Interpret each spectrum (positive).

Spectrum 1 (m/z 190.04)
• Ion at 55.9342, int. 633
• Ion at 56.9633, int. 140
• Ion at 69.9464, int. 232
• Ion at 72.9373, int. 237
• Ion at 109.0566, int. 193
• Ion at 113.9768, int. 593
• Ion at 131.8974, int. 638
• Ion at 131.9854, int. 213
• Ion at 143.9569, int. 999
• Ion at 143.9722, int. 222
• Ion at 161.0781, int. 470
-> Likely inorganic or metal-containing ion. This scan alone may not settle the call. Eluted at 135 s.

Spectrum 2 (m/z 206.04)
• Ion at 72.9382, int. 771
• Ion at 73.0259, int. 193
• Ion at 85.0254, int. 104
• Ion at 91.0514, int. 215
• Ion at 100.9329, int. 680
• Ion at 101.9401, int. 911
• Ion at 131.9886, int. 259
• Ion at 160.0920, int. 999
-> Likely inorganic or metal-containing ion. This scan alone may not settle the call. Eluted at 135 s.

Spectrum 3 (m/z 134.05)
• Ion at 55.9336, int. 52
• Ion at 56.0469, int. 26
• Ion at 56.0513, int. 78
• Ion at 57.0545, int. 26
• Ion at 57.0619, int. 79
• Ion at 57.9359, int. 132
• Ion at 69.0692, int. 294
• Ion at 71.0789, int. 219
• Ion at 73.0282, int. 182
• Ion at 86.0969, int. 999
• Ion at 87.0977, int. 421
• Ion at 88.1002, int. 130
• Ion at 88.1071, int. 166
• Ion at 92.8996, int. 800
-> Likely inorganic or metal-containing ion. This scan alone may not settle the call. Eluted at 135 s.

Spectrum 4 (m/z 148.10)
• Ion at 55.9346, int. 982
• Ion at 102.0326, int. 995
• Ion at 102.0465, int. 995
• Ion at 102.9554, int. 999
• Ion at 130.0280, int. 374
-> Likely inorganic or metal-containing ion. This scan alone may not settle the call. Eluted at 136 s.

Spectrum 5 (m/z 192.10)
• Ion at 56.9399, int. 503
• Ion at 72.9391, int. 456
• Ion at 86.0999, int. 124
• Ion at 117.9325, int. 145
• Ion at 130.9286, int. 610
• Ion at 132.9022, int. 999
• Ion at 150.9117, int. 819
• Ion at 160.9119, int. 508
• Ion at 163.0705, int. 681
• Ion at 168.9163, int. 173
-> Likely inorganic or metal-containing ion. This scan alone may not settle the call. Eluted at 136 s.

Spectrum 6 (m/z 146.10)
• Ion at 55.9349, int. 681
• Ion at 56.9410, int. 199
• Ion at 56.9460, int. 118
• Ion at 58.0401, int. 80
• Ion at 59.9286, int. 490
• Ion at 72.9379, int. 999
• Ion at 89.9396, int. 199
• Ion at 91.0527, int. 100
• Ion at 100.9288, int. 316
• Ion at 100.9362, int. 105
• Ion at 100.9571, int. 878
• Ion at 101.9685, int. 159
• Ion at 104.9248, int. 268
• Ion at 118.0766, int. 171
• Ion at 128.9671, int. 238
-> Likely inorganic or metal-containing ion. Eluted at 136 s.

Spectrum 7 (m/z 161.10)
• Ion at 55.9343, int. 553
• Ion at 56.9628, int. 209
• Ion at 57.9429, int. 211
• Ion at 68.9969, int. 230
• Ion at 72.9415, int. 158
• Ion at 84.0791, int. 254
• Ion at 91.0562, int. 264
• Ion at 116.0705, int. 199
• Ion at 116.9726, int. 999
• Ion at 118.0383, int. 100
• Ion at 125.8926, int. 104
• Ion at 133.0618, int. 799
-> Likely inorganic or metal-containing ion. This scan alone may not settle the call. Eluted at 136 s.

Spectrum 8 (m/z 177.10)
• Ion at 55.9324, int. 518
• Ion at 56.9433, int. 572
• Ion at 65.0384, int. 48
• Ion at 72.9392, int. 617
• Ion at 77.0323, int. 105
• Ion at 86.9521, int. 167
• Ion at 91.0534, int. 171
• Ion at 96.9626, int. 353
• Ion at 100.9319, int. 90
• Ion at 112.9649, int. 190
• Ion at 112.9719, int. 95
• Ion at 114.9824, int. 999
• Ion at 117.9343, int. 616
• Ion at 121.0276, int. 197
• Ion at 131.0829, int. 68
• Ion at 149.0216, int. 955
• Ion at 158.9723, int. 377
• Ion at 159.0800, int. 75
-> Likely inorganic or metal-containing ion. Eluted at 136 s.

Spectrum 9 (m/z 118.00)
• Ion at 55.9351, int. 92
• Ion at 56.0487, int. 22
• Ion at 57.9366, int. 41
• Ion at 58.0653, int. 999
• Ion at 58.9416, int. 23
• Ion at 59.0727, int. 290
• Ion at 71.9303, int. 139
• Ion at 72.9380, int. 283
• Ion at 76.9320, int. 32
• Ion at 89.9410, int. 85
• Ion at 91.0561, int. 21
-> Likely inorganic or metal-containing ion. Eluted at 136 s.

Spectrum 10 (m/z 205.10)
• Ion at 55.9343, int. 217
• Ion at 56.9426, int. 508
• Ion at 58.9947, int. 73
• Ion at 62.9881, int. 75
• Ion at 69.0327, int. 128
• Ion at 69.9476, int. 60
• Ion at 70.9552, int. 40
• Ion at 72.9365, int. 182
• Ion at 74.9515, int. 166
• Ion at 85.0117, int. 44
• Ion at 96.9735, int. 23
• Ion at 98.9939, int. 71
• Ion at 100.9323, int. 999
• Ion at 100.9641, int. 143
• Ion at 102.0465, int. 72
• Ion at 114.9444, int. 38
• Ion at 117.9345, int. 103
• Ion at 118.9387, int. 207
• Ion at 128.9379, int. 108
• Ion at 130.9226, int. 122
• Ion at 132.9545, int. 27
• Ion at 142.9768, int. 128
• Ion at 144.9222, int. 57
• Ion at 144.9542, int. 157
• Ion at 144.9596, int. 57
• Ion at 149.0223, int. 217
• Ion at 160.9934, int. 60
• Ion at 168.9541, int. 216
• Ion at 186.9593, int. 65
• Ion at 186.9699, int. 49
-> Likely inorganic or metal-containing ion. Eluted at 136 s.

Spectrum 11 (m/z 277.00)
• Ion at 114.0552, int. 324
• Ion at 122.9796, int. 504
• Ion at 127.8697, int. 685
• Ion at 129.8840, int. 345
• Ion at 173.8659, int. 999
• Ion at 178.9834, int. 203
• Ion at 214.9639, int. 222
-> Likely inorganic or metal-containing ion. This scan alone may not settle the call. Eluted at 136 s.

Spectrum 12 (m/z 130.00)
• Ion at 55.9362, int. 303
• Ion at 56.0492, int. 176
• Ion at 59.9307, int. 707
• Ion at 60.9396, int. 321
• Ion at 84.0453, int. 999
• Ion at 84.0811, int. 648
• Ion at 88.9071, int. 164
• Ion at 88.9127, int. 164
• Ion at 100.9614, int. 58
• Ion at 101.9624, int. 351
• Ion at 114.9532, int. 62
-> Likely inorganic or metal-containing ion. This scan alone may not settle the call. Eluted at 137 s.

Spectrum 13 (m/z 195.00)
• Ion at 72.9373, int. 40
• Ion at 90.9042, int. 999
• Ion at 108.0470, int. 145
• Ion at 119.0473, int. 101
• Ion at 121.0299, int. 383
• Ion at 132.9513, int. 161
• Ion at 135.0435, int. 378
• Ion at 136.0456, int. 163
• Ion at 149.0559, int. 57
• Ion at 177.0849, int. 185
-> Likely inorganic or metal-containing ion. This scan alone may not settle the call. Eluted at 137 s.

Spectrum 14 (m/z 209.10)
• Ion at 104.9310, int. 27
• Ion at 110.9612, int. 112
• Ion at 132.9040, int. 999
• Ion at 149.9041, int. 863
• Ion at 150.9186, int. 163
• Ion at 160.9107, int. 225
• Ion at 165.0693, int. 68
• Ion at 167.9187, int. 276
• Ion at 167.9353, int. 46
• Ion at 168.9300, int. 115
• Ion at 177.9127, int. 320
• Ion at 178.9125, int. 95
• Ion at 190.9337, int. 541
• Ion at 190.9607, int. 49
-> Likely inorganic or metal-containing ion. Eluted at 137 s.

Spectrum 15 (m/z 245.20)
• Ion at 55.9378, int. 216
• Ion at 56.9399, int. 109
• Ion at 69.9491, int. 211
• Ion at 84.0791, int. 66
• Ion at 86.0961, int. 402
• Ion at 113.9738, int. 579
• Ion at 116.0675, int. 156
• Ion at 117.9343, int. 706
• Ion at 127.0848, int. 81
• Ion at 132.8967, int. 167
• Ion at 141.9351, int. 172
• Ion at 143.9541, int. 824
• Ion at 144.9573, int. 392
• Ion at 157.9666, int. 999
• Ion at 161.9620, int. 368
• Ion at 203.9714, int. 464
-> Likely inorganic or metal-containing ion. This scan alone may not settle the call. Eluted at 137 s.

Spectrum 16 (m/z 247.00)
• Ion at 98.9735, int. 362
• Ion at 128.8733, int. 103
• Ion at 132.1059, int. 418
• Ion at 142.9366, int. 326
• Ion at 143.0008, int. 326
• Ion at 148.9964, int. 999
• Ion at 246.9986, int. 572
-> Likely inorganic or metal-containing ion. This scan alone may not settle the call. Eluted at 137 s.

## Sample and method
Source: Mus musculus
Instrument: ABI Sciex 5600 TripleTOF
Material: serum
Treatment: none (chow diet)
Genotype: Ahr knockout (Ahr-/-)
This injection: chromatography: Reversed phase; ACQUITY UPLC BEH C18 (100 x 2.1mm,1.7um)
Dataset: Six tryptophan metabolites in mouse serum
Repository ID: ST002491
